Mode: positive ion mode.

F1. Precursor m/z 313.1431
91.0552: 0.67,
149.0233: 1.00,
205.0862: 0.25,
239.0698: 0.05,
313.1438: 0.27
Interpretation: [M+H]+ of C19H20O4; probably Benzyl butyl phthalate, CCCCOC(=O)c1ccccc1C(=O)OCc1ccccc1 or a near isomer. Likely class: Benzene and substituted derivatives. Confidence 0.81. tR 65 s.
Peaks:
91.0552 = C7H7+
149.0233 = C8H5O3+
205.0862 = C12H13O3+
239.0698 = C15H11O3+ (loss of C4H10O)
313.1438 = precursor
Candidates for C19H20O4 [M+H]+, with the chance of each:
Benzyl butyl phthalate, CCCCOC(=O)c1ccccc1C(=O)OCc1ccccc1, p=45%
something else, p=55%

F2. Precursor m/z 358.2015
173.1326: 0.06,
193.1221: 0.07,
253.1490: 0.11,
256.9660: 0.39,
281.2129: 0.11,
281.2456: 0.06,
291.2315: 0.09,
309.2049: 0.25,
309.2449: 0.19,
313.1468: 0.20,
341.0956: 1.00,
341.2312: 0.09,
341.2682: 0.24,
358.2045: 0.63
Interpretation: Low-mass fragments fit 173.1326 C13H17+. tR 66 s.

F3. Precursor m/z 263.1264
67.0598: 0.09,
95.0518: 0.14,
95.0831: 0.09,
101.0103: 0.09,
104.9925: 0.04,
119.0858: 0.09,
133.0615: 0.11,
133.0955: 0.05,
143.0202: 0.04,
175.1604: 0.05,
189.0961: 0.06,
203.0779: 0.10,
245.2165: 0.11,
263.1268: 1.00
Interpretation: Best ion formula, uncertain: C15H19O4+. This scan alone may not settle the call. tR 68 s.

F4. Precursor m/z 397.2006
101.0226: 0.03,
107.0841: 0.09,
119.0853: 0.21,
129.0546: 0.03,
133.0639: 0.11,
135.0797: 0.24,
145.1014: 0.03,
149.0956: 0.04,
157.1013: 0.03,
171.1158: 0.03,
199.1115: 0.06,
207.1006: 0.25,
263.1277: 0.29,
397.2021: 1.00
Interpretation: Best ion formula, uncertain: C24H29O5+. Confidence 0.58. tR 68 s.
Peaks:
101.0226 = C4H5O3+
119.0853 = C9H11+
129.0546 = C6H9O3+
133.0639 = C9H9O+
135.0797 = C9H11O+
145.1014 = C11H13+
149.0956 = C10H13O+
157.1013 = C12H13+
171.1158 = C13H15+
199.1115 = C14H15O+
207.1006 = C12H15O3+
263.1277 = C15H19O4+
397.2021 = precursor
Candidates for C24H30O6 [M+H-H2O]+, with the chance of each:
Dimethyldibenzylidene sorbitol, Cc1ccc(C2OC3COC(c4ccc(C)c(C)c4)OC3C(C(O)CO)O2)cc1C, p=10%
Cc1cc(C)cc(C2OC3COC(c4cc(C)cc(C)c4)OC3C(C(O)CO)O2)c1, p=3%
something else, p=87%

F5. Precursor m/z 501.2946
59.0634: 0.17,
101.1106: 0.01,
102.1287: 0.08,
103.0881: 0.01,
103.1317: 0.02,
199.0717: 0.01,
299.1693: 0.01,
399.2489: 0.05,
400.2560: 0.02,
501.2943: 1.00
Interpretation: Best ion formula, uncertain: C24H47NaO7P+. This ion alone may not settle the call. tR 74 s.

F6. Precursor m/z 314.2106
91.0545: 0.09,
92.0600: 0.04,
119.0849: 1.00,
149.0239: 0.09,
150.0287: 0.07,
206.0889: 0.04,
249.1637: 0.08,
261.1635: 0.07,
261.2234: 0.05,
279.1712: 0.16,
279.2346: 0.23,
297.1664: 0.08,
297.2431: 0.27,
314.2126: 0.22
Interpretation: Formula candidates: C20H28NO2+ (score 0.28, explains 40%). Low-mass fragments fit 119.0849 C9H11+, 91.0545 C7H7+. tR 80 s.

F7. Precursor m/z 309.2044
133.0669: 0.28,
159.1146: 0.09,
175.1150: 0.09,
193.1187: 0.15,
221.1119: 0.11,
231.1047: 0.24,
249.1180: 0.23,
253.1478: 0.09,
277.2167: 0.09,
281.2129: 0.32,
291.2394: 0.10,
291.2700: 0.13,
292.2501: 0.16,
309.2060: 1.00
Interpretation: Best ion formula, uncertain: C18H29O4+. This scan alone may not settle the call. tR 83 s.

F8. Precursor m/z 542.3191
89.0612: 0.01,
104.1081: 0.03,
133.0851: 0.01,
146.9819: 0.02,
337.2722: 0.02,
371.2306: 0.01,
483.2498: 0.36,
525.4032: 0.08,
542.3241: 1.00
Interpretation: Ion C26H50NNaO7P+, likely [M+Na]+ of C26H50NO7P; structure open. Likely class: Glycerophospholipids. Confidence 0.97. tR 85 s.
Peaks:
104.1081 = C5H14NO+
146.9819 = C2H5NaO4P+
483.2498 = C23H41NaO7P+ (loss of C3H9N)
542.3241 = precursor

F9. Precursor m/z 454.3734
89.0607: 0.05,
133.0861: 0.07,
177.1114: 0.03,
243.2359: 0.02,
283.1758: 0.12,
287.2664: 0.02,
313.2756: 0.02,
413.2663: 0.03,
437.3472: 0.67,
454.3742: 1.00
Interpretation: Tentatively CCCCCCCCCCCOCCOCCOCCOCCOCCOCCO or a related isomer (C23H48O7, [M+NH4]+). Likely class: Organooxygen compounds. Confidence 0.50. tR 86 s.
Peaks:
89.0607 = C4H9O2+
133.0861 = C6H13O3+
177.1114 = C8H17O4+
283.1758 = C12H27O7+
437.3472 = C23H49O7+ (loss of NH3)
454.3742 = precursor
Candidates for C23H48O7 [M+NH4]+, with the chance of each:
CCCCCCCCCCCOCCOCCOCCOCCOCCOCCO, p=39%
CCCCCCCCCC(C)OCCOCCOCCOCCOCCOCCO (in silico), p=3%
something else, p=58%

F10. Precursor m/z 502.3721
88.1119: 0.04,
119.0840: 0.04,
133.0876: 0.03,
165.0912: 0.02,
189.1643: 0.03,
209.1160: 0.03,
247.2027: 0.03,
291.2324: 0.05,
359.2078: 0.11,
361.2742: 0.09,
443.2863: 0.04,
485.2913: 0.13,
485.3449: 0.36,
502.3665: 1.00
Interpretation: Losses from the precursor: NH3 to 485.3449. Low-mass fragments fit 88.1119 C5H14N+. tR 89 s.

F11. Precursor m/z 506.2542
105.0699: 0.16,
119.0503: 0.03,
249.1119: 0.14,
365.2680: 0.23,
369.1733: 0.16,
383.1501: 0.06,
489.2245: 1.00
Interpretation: Best ion formula, uncertain: C30H36NO6+. Confidence 0.57. tR 89 s.
Peaks:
105.0699 = C8H9+
249.1119 = C14H17O4+
369.1733 = C25H23NO2+•
383.1501 = C22H23O6+
489.2245 = C30H33O6+ (loss of NH3)

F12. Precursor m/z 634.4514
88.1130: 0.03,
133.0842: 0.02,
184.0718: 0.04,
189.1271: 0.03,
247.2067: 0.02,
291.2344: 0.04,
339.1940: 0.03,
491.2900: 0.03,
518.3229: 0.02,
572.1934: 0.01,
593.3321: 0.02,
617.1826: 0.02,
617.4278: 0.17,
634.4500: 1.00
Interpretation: [M+NH4]+ of C33H60O10; best candidate, uncertain: Nonoxynol-9, CCCCCCCCCc1ccc(OCCOCCOCCOCCOCCOCCOCCOCCOCCO)cc1. Confidence 0.58. tR 90 s.
Peaks:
189.1271 = C13H17O+
247.2067 = C17H27O+
339.1940 = C22H27O3+
617.4278 = C33H61O10+ (loss of NH3)
634.4500 = precursor
Candidates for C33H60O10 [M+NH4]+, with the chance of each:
Nonoxynol-9, CCCCCCCCCc1ccc(OCCOCCOCCOCCOCCOCCOCCOCCOCCO)cc1, p=58%
something else, p=42%

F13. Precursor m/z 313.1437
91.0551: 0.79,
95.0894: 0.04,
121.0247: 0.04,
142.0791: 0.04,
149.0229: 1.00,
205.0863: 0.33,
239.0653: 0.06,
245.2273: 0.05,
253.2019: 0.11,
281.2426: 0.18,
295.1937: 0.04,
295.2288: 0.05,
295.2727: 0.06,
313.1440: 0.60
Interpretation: Best ion formula, uncertain: C19H21O4+. The call may need more than this one scan. Confidence 0.55. tR 91 s.
Peaks:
91.0551 = C7H7+
149.0229 = C8H5O3+
205.0863 = C12H13O3+
313.1440 = precursor
Candidates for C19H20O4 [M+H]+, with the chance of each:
Benzyl butyl phthalate, CCCCOC(=O)c1ccccc1C(=O)OCc1ccccc1, p=40%
something else, p=60%

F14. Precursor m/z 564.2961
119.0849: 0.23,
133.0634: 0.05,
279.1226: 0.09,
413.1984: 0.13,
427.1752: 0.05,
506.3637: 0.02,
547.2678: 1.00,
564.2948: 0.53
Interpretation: Best ion formula, uncertain: C33H42NO7+. Confidence 0.57. tR 92 s.
Peaks:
119.0849 = C9H11+
279.1226 = C15H19O5+
427.1752 = C24H27O7+
547.2678 = C33H39O7+ (loss of NH3)
564.2948 = precursor

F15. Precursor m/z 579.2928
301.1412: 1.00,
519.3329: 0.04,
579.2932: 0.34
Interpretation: Best ion formula, uncertain: C32H44NaO8+. Confidence 0.84. tR 93 s.
Peaks:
301.1412 = C16H22NaO4+
579.2932 = precursor

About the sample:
Organism: Mus musculus
Health: muscular dystrophy model
Material: tibialis anterior skeletal muscle
Method: positive mode
Genotype: mdx/mTR mutant
Study: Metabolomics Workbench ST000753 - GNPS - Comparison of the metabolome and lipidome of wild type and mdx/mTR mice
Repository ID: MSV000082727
